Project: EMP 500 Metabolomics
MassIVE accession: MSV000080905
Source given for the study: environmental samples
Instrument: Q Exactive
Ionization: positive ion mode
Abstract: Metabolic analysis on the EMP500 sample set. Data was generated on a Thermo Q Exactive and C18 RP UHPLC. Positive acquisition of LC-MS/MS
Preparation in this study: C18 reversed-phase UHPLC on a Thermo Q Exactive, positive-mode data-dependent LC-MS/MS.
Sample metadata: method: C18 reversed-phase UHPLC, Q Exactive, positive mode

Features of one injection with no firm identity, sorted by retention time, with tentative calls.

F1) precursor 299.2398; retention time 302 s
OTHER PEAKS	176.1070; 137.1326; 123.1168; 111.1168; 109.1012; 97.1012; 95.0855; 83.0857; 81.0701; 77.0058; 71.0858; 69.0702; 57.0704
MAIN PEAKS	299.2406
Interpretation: By mass alone: 137.1326 C10H17+, 123.1168 C9H15+, 111.1168 C8H15+, 109.1012 C8H13+, 97.1012 C7H13+, 95.0855 C7H11+, 83.0857 C6H11+, 81.0701 C6H9+, 71.0858 C5H11+, 69.0702 C5H9+, 57.0704 C4H9+. Tentative formulas, best first: C18H35OS+, score 0.19. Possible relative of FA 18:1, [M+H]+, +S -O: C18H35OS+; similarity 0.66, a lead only.

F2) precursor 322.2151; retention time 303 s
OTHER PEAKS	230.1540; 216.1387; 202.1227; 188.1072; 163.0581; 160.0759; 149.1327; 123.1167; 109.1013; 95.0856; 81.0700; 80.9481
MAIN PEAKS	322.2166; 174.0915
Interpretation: By mass alone: 149.1327 C11H17+, 123.1167 C9H15+, 109.1013 C8H13+, 95.0856 C7H11+, 81.0700 C6H9+. Tentative formulas, best first: C22H28NO+, score 0.34.

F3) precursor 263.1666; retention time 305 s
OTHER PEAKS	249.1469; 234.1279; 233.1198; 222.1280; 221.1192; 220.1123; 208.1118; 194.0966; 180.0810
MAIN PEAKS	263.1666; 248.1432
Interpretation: Tentative formulas, best first: C13H27O3S+, score 0.47.
